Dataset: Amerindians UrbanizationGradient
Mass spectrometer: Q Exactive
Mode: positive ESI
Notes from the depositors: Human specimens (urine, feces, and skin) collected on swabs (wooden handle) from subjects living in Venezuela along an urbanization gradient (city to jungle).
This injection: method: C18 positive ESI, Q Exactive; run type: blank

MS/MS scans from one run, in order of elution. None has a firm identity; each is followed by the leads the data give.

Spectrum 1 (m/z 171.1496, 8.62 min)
{"ms2": [[55.0548, 6, "C4H7+"], [69.0701, 6, "C5H9+"], [72.0448, 36, "C3H6NO+ (loss of C6H13N)"], [72.9374, 4], [80.9914, 3], [83.0858, 14, "C6H11+ (loss of C3H8N2O)"], [84.9599, 5], [86.0599, 3, "C4H8NO+ (loss of C5H11N)"], [88.9528, 5], [89.0711, 58, "C3H9N2O+ (loss of C6H10)"], [93.0701, 3, "C7H9+ (loss of C2H10N2O)"], [97.0648, 3, "C6H9O+ (loss of C3H10N2)"], [97.1011, 4, "C7H13+ (loss of C2H6N2O)"], [107.9502, 5], [109.9586, 4], [111.0808, 2, "C7H11O+ (loss of C2H8N2)"], [113.9641, 2], [116.9718, 4], [122.9694, 5], [125.9610, 4], [126.0550, 4], [130.9666, 17], [131.9743, 16], [139.0182, 3], [147.9691, 4], [148.9772, 38], [166.9870, 3], [171.1494, 100, "precursor"]]}
-> Tentatively 3-Cyclohexyl-1,1-dimethylurea, CN(C)C(=O)NC1CCCCC1 or a related isomer (C9H18N2O, [M+H]+). (p = 0.61).
Candidates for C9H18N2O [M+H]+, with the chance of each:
3-Cyclohexyl-1,1-dimethylurea, CN(C)C(=O)NC1CCCCC1: 0.48
other: 0.52

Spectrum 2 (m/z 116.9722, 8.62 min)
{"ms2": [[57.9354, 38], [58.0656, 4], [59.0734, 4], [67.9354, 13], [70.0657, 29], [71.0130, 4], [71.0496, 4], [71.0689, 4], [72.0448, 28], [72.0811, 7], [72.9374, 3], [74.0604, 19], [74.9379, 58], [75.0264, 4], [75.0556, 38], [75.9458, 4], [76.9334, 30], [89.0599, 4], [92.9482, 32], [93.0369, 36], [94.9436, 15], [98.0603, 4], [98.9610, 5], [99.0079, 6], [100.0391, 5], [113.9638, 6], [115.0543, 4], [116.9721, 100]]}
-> Unassigned.

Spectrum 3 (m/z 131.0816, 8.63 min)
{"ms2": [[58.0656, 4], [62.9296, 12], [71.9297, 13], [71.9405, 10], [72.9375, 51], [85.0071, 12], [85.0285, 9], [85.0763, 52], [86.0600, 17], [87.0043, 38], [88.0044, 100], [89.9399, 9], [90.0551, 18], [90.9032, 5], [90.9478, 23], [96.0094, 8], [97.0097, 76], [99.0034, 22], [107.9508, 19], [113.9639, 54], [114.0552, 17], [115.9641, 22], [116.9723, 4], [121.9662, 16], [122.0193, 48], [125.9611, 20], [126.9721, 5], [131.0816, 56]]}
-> Ion C5H11N2O2+, likely [M+H]+ of C5H10N2O2; structure open. Much of the strong signal is not assigned to this ion.

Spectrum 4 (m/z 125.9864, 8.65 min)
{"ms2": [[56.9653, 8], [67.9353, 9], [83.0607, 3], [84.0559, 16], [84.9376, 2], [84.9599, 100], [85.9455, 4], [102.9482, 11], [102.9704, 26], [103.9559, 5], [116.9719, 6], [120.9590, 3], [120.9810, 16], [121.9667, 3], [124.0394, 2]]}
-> Reads as inorganic or metal-containing ion. (p = 0.80)

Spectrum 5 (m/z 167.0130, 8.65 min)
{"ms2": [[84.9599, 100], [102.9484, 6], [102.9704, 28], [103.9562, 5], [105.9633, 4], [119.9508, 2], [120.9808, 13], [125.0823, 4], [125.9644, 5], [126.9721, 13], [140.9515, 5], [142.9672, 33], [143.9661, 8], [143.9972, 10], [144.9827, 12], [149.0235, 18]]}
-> Reads as inorganic or metal-containing ion. This scan alone may not settle the call. (p = 0.78)

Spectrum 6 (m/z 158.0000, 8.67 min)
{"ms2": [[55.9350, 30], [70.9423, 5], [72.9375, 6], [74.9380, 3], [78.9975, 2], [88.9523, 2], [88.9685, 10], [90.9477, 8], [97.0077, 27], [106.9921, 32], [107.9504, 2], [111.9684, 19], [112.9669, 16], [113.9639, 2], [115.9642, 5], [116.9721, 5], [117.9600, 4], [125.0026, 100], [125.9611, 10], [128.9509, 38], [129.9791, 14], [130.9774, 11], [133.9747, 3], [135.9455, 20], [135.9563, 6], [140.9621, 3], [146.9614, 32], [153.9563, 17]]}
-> Reads as inorganic or metal-containing ion. (p = 0.80)

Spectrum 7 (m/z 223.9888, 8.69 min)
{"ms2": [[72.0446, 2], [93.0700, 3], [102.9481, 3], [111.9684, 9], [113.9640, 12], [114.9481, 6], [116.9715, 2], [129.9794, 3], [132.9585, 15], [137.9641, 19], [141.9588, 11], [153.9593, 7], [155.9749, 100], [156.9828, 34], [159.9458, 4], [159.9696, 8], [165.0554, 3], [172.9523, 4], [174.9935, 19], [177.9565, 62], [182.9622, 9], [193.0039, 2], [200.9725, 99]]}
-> Reads as inorganic or metal-containing ion. (p = 0.80)

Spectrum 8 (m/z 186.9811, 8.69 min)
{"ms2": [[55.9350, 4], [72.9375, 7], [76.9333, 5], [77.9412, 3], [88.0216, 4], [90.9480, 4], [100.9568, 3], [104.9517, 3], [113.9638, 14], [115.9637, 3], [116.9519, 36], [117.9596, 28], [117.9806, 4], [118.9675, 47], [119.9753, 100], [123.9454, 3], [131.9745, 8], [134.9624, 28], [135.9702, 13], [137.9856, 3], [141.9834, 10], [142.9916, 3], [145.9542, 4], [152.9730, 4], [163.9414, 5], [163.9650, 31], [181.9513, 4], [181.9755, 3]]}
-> Reads as inorganic or metal-containing ion. (p = 0.80)

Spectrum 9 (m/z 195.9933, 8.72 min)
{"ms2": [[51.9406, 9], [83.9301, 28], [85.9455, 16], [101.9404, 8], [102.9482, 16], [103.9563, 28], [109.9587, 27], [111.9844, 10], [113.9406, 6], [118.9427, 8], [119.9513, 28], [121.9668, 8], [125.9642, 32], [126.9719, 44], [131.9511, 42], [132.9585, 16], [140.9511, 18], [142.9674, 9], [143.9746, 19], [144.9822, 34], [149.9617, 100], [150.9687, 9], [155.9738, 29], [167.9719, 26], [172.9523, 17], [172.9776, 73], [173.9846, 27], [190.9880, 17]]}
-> Reads as inorganic or metal-containing ion. (p = 0.80)

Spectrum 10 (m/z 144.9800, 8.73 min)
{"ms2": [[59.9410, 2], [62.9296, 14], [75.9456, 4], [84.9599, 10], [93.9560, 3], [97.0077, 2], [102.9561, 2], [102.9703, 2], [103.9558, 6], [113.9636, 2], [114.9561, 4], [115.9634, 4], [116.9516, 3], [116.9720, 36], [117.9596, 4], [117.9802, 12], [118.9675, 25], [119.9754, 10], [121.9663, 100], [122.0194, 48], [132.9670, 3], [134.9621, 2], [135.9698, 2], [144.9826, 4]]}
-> Reads as inorganic or metal-containing ion. (p = 0.80)

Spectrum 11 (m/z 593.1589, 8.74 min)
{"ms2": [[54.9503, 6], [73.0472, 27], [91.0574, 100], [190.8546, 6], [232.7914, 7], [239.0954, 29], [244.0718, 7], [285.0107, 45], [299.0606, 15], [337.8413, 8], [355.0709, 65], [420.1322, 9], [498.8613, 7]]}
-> Reads as siloxane background ion. (p = 0.95)

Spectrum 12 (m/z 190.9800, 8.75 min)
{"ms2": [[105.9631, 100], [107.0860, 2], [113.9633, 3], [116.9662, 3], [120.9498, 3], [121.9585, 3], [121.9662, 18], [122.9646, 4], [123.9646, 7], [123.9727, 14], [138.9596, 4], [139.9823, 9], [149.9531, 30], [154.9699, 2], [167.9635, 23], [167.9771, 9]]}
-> Reads as inorganic or metal-containing ion. (p = 0.80)

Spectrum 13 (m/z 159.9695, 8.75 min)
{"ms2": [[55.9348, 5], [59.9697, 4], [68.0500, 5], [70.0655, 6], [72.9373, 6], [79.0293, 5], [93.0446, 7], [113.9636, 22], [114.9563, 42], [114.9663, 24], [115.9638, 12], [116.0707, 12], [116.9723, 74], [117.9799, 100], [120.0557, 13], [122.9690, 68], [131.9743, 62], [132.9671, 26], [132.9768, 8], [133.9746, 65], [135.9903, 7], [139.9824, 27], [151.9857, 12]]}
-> Reads as inorganic or metal-containing ion. (p = 0.80)

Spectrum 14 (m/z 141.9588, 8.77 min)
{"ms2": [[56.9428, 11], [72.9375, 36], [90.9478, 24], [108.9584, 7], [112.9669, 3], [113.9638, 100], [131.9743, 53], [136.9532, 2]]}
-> Reads as inorganic or metal-containing ion. (p = 0.80)

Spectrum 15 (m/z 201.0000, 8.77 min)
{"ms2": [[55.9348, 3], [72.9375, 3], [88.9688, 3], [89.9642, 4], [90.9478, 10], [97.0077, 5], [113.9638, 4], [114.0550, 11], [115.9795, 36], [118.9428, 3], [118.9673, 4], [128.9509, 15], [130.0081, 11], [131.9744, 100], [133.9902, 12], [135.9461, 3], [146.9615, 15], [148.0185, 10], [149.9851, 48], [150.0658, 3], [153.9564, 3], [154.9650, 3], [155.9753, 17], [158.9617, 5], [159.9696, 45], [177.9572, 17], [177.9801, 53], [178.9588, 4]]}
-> Reads as inorganic or metal-containing ion. (p = 0.80)

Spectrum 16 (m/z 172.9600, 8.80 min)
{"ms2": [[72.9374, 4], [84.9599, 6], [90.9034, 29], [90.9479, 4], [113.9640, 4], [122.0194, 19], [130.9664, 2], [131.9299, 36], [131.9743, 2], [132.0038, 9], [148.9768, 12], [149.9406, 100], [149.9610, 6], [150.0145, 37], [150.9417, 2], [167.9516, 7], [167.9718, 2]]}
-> Reads as inorganic or metal-containing ion. (p = 0.80)

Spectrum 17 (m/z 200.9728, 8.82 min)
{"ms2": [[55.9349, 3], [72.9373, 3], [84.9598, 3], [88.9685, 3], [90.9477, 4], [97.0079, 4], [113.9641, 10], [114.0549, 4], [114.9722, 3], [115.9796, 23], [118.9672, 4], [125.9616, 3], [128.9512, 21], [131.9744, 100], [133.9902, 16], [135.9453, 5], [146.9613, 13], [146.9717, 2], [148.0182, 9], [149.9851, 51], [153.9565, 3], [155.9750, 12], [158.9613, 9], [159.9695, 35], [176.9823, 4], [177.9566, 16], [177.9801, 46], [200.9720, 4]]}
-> Reads as inorganic or metal-containing ion. (p = 0.80)

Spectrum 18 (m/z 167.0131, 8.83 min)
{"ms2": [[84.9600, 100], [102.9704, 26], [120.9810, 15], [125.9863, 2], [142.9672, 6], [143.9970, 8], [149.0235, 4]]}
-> Reads as inorganic or metal-containing ion. (p = 0.80)

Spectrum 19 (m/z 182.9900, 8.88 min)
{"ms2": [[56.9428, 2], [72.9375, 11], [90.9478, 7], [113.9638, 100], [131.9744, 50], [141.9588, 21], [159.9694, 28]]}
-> Reads as inorganic or metal-containing ion. (p = 0.80)
